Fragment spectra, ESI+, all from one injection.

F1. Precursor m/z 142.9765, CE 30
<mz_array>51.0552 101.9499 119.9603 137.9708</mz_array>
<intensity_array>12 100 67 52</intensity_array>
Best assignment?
Likely inorganic or metal-containing ion. Estimated probability 0.80. tR 11.8 min.

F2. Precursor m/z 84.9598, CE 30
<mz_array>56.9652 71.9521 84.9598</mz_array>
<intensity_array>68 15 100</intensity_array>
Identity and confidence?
Likely inorganic or metal-containing ion. Estimated probability 0.80. tR 11.6 min.

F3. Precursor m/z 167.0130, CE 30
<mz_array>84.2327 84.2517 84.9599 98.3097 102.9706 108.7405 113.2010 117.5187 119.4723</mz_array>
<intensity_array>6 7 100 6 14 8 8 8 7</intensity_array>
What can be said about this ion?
Probably not a sample metabolite as such: calcium adduct ion, CaC5H7N2O2+. This scan alone may not settle the call. Estimated probability 0.82. tR 12.8 min.

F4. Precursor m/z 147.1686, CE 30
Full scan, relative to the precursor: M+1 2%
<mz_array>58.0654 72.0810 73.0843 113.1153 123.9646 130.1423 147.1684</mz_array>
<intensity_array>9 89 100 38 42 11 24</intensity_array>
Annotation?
Ion formula C7H20N3+; adduct and structure open. What was isolated is the M+1 isotope of that ion. tR 10.9 min.

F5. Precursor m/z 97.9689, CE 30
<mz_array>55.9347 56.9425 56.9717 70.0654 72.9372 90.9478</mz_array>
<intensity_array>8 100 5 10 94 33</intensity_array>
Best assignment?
Likely inorganic or metal-containing ion. Estimated probability 0.80. tR 11.6 min.

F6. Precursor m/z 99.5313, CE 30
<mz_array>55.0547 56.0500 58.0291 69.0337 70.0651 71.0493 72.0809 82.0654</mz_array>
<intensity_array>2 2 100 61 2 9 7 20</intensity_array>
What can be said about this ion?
No confident formula. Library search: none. tR 10.8 min.

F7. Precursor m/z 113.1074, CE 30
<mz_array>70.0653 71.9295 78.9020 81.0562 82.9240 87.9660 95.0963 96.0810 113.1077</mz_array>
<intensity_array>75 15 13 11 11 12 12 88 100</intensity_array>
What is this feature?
Ion formula C6H13N2+; adduct and structure open. This scan alone may not settle the call. Estimated probability 0.98. tR 12.0 min.
Annotated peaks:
  113.1077 = precursor
  96.0810 = C6H10N+
  70.0653 = C4H8N+
Structure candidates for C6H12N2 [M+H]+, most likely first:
  2,4,5-trimethyl-2,3-dihydro-1H-imidazole, CC1=C(C)NC(C)N1, p=0.10
  5,6-dimethyl-1,2,3,6-tetrahydropyrazine, CC1=NCCNC1C, p=0.09
  1,2,3,6,7,8-hexahydro-1,4-diazocine, C1=NCCNCCC1, p=0.06
  1-[(2R)-pyrrolidin-2-yl]ethanimine, CC(=N)C1CCCN1, p=0.03
  not listed, p=0.72

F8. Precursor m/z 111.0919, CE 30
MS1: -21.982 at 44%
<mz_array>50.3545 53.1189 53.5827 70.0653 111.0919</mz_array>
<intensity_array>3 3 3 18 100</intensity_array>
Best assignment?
Ion formula C6H11N2+; adduct and structure open. May be an in-source fragment. Estimated probability 0.96. tR 12.0 min.
Annotated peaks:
  111.0919 = precursor
  70.0653 = C4H8N+

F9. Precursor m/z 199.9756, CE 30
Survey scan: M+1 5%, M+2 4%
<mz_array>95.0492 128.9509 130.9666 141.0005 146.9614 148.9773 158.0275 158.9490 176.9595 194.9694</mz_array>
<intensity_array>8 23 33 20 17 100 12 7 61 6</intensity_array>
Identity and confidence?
Likely inorganic or metal-containing ion. Estimated probability 0.80. tR 12.1 min.

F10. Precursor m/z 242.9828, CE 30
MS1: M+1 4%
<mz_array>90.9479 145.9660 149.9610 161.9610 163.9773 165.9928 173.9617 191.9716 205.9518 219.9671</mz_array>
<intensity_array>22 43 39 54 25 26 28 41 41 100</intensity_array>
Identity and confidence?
Likely inorganic or metal-containing ion. Estimated probability 0.80. tR 11.6 min.

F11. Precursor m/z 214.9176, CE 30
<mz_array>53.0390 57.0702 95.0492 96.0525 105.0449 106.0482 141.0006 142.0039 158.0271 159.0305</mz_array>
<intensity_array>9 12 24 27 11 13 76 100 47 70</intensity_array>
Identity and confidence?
No confident formula. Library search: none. The spectrum may be mixed. tR 10.8 min.

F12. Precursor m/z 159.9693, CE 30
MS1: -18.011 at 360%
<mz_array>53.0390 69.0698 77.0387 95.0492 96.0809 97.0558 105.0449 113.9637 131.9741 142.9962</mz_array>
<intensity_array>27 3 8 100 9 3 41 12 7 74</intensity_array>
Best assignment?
Losses from the precursor: CH2O2 to 113.9637. No confident formula. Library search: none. tR 11.4 min.

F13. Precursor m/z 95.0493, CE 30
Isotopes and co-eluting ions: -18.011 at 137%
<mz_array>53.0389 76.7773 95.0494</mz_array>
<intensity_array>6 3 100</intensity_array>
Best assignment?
Tentatively Phenol, Oc1ccccc1 (C6H6O, [M+H]+). This scan alone may not settle the call. Estimated probability 0.60. tR 11.4 min.
Annotated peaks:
  95.0494 = precursor
  53.0389 = C4H5+
Structure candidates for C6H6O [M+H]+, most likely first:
  Phenol, Oc1ccccc1, p=0.60
  bicyclo[2.2.0]hex-5-en-2-one, O=C1CC2C=CC12, p=0.07
  tricyclo[3.1.0.02,6]hexan-3-one, O=C1CC2C3C1C23, p=0.04
  not listed, p=0.29

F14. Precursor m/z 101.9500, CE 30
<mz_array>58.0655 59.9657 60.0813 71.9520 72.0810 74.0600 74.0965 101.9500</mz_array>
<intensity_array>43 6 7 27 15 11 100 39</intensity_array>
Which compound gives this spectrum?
No confident formula. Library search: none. The spectrum may be mixed. tR 12.4 min.

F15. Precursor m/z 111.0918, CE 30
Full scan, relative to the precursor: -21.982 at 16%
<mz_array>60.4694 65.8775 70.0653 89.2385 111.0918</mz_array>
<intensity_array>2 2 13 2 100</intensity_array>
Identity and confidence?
Ion formula C6H11N2+; adduct and structure open. This scan alone may not settle the call. Estimated probability 0.98. tR 12.8 min.
Annotated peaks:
  111.0918 = precursor
  70.0653 = C4H8N+

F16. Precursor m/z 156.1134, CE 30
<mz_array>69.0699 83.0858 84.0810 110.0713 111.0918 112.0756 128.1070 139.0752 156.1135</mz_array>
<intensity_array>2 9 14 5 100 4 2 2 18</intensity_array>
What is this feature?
Likely formula C7H13N3O ([M+H]+, ion C7H14N3O+). Class: Carboxylic acids and derivatives. Estimated probability 0.72. tR 12.7 min.
Annotated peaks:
  156.1135 = precursor
  112.0756 = C6H10NO+
  111.0918 = C6H11N2+
  110.0713 = C5H8N3+
  84.0810 = C5H10N+
  83.0858 = C6H11+

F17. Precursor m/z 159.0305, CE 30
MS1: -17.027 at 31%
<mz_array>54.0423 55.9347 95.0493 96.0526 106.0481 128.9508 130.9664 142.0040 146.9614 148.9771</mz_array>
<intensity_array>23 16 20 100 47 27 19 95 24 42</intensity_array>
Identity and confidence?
Losses from the precursor: NH3 to 142.0040. Fragments with one fitting formula: 95.0493 C6H7O+. No confident formula. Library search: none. tR 11.7 min.

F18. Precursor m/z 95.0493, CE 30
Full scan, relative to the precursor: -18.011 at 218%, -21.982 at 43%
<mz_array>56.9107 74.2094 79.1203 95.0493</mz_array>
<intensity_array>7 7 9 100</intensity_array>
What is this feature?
Ion formula C6H7O+; adduct and structure open. This scan alone may not settle the call. tR 12.8 min.

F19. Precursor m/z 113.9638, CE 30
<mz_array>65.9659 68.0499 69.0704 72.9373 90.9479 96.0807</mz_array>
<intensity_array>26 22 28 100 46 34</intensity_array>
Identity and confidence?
Probably not a sample metabolite as such: iron adduct ion, FeC2H4NO+. Estimated probability 0.97. The spectrum may be mixed. tR 11.8 min.

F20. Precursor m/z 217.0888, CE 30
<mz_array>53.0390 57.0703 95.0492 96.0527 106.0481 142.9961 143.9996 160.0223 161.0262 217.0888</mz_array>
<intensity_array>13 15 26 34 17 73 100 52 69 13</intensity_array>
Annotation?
Probably not a sample metabolite as such: magnesium adduct ion, MgC4H16N3O4Na+. Estimated probability 0.55. tR 12.1 min.

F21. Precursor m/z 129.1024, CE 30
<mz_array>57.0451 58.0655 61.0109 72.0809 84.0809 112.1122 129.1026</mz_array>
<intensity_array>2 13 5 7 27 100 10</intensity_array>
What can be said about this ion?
Likely formula C6H12N2O ([M+H]+, ion C6H13N2O+). Some main peaks are unassigned, so the spectrum may be mixed. The spectrum may be mixed. tR 10.9 min.

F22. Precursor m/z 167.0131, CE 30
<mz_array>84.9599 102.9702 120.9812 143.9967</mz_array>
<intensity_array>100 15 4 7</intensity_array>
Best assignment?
Likely inorganic or metal-containing ion. Estimated probability 0.80. tR 12.7 min.

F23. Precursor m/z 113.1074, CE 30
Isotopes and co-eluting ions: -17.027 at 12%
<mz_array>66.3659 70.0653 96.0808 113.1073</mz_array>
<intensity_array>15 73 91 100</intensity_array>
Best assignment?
Ion formula C6H13N2+; adduct and structure open. Estimated probability 1.00. tR 12.2 min.
Annotated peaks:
  113.1073 = precursor
  96.0808 = C6H10N+
  70.0653 = C4H8N+
Structure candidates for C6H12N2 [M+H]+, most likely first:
  2,4,5-trimethyl-2,3-dihydro-1H-imidazole, CC1=C(C)NC(C)N1, p=0.06
  5,6-dimethyl-1,2,3,6-tetrahydropyrazine, CC1=NCCNC1C, p=0.06
  1,2,3,6,7,8-hexahydro-1,4-diazocine, C1=NCCNCCC1, p=0.06
  1-[(2R)-pyrrolidin-2-yl]ethanimine, CC(=N)C1CCCN1, p=0.03
  not listed, p=0.79

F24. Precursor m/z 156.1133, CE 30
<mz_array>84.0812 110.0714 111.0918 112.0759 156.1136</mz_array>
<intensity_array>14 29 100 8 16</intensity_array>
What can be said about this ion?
Likely formula C7H13N3O ([M+H]+, ion C7H14N3O+). Class: Carboxylic acids and derivatives. Estimated probability 0.70. tR 11.0 min.
Annotated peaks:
  156.1136 = precursor
  111.0918 = C6H11N2+
  110.0714 = C5H8N3+
  84.0812 = C5H10N+

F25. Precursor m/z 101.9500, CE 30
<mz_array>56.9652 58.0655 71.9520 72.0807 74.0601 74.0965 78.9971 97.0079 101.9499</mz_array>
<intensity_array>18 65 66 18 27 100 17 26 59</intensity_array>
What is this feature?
No confident formula. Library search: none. The spectrum may be mixed. tR 11.7 min.

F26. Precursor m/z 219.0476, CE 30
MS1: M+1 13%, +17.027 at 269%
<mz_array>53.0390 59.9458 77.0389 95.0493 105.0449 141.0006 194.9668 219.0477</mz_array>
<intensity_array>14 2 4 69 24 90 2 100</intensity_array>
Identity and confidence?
[M+H]+ of C12H10O2S, probably Diphenylsulfone, O=S(=O)(c1ccccc1)c1ccccc1. Class: Benzene and substituted derivatives. Estimated probability 0.90. tR 11.3 min.
Annotated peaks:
  219.0477 = precursor
  141.0006 = C6H5O2S+ (*S(=O)(=O)c1ccccc1)
  95.0493 = C6H7O+
  77.0389 = C6H5+ phenyl
  53.0390 = C4H5+
Structure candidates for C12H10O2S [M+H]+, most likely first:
  Diphenylsulfone, O=S(=O)(c1ccccc1)c1ccccc1, p=0.90
  not listed, p=0.10

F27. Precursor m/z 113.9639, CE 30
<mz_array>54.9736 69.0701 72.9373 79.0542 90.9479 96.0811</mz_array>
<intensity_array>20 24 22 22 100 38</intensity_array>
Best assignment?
Probably not a sample metabolite as such: iron adduct ion, FeC2H4NO+. Estimated probability 0.97. The spectrum may be mixed. tR 11.2 min.

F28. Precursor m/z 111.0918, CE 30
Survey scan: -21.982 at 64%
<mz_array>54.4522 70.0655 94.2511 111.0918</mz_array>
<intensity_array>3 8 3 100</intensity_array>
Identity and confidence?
Ion formula C6H11N2+; adduct and structure open. May be an in-source fragment. Estimated probability 0.96. tR 11.3 min.
Annotated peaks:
  111.0918 = precursor
  70.0655 = C4H8N+

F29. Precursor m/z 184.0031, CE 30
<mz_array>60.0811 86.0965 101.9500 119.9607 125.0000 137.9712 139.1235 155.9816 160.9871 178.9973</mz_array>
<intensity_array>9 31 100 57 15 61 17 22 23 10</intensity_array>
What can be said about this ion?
Likely inorganic or metal-containing ion. Estimated probability 0.80. tR 12.5 min.

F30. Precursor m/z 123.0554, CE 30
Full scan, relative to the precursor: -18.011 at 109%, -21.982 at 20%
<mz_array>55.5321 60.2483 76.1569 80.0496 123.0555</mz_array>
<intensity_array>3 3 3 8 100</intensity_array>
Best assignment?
Ion formula C6H7N2O+; adduct and structure open. This scan alone may not settle the call. tR 11.0 min.

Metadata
Organism or sample type: Arabidopsis thaliana
Instrument: Thermo Q Exactive HF hybrid Orbitrap
Material: plant tissue
Method: HILIC amide, positive mode
Project: Arabidopsis Nit1 knockout metabolomics
Repository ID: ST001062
